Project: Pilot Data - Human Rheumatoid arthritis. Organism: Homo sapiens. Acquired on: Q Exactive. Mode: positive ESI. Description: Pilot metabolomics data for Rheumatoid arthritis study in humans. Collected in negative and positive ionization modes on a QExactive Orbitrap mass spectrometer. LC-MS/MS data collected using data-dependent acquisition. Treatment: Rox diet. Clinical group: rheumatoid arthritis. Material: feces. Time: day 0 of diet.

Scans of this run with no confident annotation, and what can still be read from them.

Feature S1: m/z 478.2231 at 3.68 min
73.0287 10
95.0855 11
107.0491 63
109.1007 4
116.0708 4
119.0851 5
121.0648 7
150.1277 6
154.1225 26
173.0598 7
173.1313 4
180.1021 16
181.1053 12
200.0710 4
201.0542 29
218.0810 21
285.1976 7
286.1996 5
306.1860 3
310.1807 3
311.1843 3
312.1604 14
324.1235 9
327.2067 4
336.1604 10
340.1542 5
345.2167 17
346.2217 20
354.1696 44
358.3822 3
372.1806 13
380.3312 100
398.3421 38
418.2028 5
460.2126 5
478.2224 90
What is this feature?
Fragments with one fitting formula: 154.1225 C9H16NO+, 150.1277 C10H16N+, 121.0648 C8H9O+, 119.0851 C9H11+, 107.0491 C7H7O+, 95.0855 C7H11+, 73.0287 C3H5O2+. No confident formula. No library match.

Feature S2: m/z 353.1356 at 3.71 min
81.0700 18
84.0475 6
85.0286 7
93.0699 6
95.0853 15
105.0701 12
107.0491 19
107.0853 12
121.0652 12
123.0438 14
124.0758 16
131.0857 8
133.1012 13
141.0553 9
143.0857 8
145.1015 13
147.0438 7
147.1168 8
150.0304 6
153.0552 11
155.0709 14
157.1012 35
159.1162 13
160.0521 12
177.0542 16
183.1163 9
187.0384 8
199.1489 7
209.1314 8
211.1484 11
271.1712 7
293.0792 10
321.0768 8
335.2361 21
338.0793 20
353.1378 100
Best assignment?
Tentative composition C19H22NaO5+.
Peak assignments: m/z 353.1378 C19H22NaO5+ (precursor); m/z 293.0792 C16H14NaO4+ loss of C3H8O; m/z 211.1484 C16H19+; m/z 199.1489 C15H19+; m/z 187.0384 C11H7O3+; m/z 183.1163 C14H15+; m/z 177.0542 C10H9O3+; m/z 160.0521 C10H8O2+•; m/z 159.1162 C12H15+; m/z 157.1012 C12H13+; m/z 155.0709 C8H11O3+; m/z 153.0552 C8H9O3+; m/z 150.0304 C8H6O3+•; m/z 147.1168 C11H15+; m/z 147.0438 C9H7O2+; m/z 145.1015 C11H13+; m/z 143.0857 C11H11+; m/z 141.0553 C7H9O3+; m/z 133.1012 C10H13+; m/z 131.0857 C10H11+; m/z 123.0438 C7H7O2+; m/z 121.0652 C8H9O+; m/z 107.0853 C8H11+; m/z 107.0491 C7H7O+; m/z 105.0701 C8H9+; m/z 95.0853 C7H11+; m/z 93.0699 C7H9+; m/z 85.0286 C4H5O2+; m/z 81.0700 C6H9+

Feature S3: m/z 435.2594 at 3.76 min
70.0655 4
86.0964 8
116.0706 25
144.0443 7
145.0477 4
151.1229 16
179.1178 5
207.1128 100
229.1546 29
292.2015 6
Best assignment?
Tentative composition C22H35N4O5+. The call may need more than this one scan.
Peak assignments: m/z 292.2015 C16H26N3O2+; m/z 229.1546 C11H21N2O3+; m/z 207.1128 C11H15N2O2+; m/z 179.1178 C10H15N2O+; m/z 151.1229 C9H15N2+; m/z 144.0443 C9H6NO+; m/z 116.0706 C5H10NO2+; m/z 86.0964 C5H12N+
